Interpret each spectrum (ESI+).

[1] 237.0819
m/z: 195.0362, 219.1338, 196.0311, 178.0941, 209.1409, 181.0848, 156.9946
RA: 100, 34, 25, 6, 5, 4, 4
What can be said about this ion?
Probably not a sample metabolite as such: calcium adduct ion, CaC8H21O3S+. A better scan would help confirm this. Confidence 0.91. Observed at 2.6 min.

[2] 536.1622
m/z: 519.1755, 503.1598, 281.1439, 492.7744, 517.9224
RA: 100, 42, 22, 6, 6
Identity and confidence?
Reads as siloxane background ion. A better scan would help confirm this. Confidence 0.93. Observed at 2.6 min.

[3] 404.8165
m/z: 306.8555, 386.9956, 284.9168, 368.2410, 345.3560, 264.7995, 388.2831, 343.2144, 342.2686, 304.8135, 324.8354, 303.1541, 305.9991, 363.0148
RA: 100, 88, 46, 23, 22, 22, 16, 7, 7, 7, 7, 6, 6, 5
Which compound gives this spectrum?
Reads as inorganic or metal-containing ion. A better scan would help confirm this. Confidence 0.78. Observed at 2.6 min.

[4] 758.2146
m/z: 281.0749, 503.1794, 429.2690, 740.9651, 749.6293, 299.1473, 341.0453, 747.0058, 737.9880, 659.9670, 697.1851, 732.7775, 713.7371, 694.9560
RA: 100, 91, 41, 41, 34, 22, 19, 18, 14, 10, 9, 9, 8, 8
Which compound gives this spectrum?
Reads as siloxane background ion. A better scan would help confirm this. Confidence 0.85. Observed at 2.6 min.

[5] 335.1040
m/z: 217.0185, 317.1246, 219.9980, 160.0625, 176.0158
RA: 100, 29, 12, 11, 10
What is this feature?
[M+H]+ of C16H18N2O4S; probably Penicillin G, CC1(C)SC2C(NC(=O)Cc3ccccc3)C(=O)N2C1C(=O)O or a near isomer. A better scan would help confirm this. Confidence 0.83. Observed at 2.7 min.
Assigned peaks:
160.0625 = C9H8N2O+•
176.0158 = C9H6NOS+ loss of C7H13NO3
217.0185 = C11H7NO2S+•
Chance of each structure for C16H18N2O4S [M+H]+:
Penicillin G, CC1(C)SC2C(NC(=O)Cc3ccccc3)C(=O)N2C1C(=O)O 0.83
benzylpenicillenic acid, CC(C)(S)C(NC=C1N=C(Cc2ccccc2)OC1=O)C(=O)O 0.03
other 0.14

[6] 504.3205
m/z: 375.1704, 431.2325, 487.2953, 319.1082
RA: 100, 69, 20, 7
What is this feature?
Best ion formula, uncertain: C29H47NO4P+. Confidence 0.59. Observed at 2.8 min.
Assigned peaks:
319.1082 = C17H20O4P+ loss of C12H27N
375.1704 = C21H28O4P+ loss of C8H19N
431.2325 = C25H36O4P+ loss of C4H11N
487.2953 = C29H44O4P+ loss of NH3
Chance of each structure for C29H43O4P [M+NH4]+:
CC(C)(C)c1cc2c(c(C(C)(C)C)c1)OP(=O)(O)Oc1c(cc(C(C)(C)C)cc1C(C)(C)C)C2 0.47
other 0.53

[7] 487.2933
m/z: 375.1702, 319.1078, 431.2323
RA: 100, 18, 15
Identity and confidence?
Tentatively CC(C)(C)c1cc2c(c(C(C)(C)C)c1)OP(=O)(O)Oc1c(cc(C(C)(C)C)cc1C(C)(C)C)C2 (C29H43O4P, [M+H]+). Confidence 0.54. Observed at 2.8 min.
Assigned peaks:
319.1078 = C17H20O4P+ loss of C12H24
375.1702 = C21H28O4P+ loss of C8H16
431.2323 = C25H36O4P+ loss of C4H8
Chance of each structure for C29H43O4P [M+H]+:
CC(C)(C)c1cc2c(c(C(C)(C)C)c1)OP(=O)(O)Oc1c(cc(C(C)(C)C)cc1C(C)(C)C)C2 0.54
CC(C)(C)c1ccc2c(C(C)(C)C)c1Cc1c(C(C)(C)C)ccc(c1C(C)(C)C)OP(=O)(O)O2 0.04
COP1(=O)Oc2c(cc(C(C)(C)C)cc2C(C)(C)C)-c2cc(C(C)(C)C)cc(C(C)(C)C)c2O1 0.04
CC(C)(C)c1cc2c(c(C(C)(C)C)c1)Cc1c(cc(C(C)(C)C)cc1C(C)(C)C)OP(=O)(O)O2 0.04
other 0.34

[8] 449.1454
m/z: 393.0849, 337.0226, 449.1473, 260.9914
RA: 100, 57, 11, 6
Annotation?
Best ion formula, uncertain: C19H31O8P2+. A better scan would help confirm this. Confidence 0.71. Observed at 2.8 min.
Assigned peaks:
260.9914 = C5H11O8P2+ loss of C14H20
337.0226 = C11H15O8P2+ loss of C8H16
393.0849 = C15H23O8P2+ loss of C4H8
449.1473 = C19H31O8P2+ precursor
Chance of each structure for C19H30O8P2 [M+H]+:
CC(C)(C)c1ccc(OP2(=O)OCC3(COP(=O)(O)OC3)CO2)c(C(C)(C)C)c1 0.32
other 0.68

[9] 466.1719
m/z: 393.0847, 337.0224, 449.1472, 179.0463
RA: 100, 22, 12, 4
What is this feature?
Best ion formula, uncertain: C19H34NO8P2+. Another ion of the same compound would help confirm this. Confidence 0.60. Observed at 2.9 min.
Assigned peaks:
179.0463 = C6H12O4P+
337.0224 = C11H15O8P2+ loss of C8H19N
393.0847 = C15H23O8P2+ loss of C4H11N
449.1472 = C19H31O8P2+ loss of NH3

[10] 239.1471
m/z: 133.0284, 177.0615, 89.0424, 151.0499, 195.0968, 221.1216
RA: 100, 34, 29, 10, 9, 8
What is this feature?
Composition C10H23O6+; not identified further. A better scan would help confirm this. Some main peaks are unassigned, so the spectrum may be mixed. Observed at 2.9 min.

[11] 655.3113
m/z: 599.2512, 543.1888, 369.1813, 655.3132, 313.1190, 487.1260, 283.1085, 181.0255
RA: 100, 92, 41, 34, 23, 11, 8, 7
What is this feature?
Candidate ion formulas, none certain: C40H44N2NaO5+ 0.19. Mass differences fit C4H8 to 599.2512. Observed at 3.0 min.

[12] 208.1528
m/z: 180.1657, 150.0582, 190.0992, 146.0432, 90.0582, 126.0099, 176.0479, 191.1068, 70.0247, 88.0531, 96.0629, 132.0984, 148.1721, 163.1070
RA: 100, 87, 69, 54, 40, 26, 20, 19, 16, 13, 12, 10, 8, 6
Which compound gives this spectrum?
Best ion formula, uncertain: C9H22NO4+. A better scan would help confirm this. Some main peaks are unassigned, so the spectrum may be mixed. Observed at 3.1 min.

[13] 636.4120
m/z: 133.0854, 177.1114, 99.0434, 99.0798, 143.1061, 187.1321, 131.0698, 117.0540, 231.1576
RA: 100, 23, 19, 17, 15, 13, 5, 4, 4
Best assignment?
Best ion formula, uncertain: C28H62NO14+. Confidence 0.64. Observed at 3.1 min.
Assigned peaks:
99.0434 = C5H7O2+
99.0798 = C6H11O+
117.0540 = C5H9O3+
131.0698 = C6H11O3+
133.0854 = C6H13O3+
143.1061 = C8H15O2+
177.1114 = C8H17O4+
187.1321 = C10H19O3+
231.1576 = C12H23O4+
Chance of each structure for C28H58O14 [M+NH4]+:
OCCOCCOCCOCCOCCOCCOCCCCOCCOCCOCCOCCOCCOCCO (in silico) 0.08
OCCOCCOCCOCCOCCOCCCCOCCOCCOCCOCCOCCOCCOCCO (in silico) 0.03
other 0.89

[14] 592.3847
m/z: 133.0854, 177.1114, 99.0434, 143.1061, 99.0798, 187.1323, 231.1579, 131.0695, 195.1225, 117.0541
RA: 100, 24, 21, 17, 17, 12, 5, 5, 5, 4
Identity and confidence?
Best ion formula, uncertain: C26H58NO13+. Confidence 0.62. Observed at 3.1 min.
Assigned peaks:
99.0434 = C5H7O2+
99.0798 = C6H11O+
117.0541 = C5H9O3+
131.0695 = C6H11O3+
133.0854 = C6H13O3+
143.1061 = C8H15O2+
177.1114 = C8H17O4+
187.1323 = C10H19O3+
195.1225 = C8H19O5+
231.1579 = C12H23O4+

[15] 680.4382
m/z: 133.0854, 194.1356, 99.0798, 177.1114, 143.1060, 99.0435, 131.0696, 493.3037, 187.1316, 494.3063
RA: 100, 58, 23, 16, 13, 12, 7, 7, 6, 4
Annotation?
Best ion formula, uncertain: C30H66NO15+. Confidence 0.65. Observed at 3.2 min.
Assigned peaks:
99.0435 = C5H7O2+
99.0798 = C6H11O+
131.0696 = C6H11O3+
133.0854 = C6H13O3+
143.1060 = C8H15O2+
177.1114 = C8H17O4+
187.1316 = C10H19O3+
Chance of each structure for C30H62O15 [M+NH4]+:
OCCOCCOCCOCCOCCOCCOCCCCOCCOCCOCCOCCOCCOCCOCCO 0.30
other 0.70

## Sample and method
Sample origin: Homo sapiens
Instrument: LTQ Orbitrap Velos
Treatment: MERS-CoV expressing RFP infection
Time: 18 hours
Method: lipidomics, positive mode
Material: Calu-3 2B4 cells
Project: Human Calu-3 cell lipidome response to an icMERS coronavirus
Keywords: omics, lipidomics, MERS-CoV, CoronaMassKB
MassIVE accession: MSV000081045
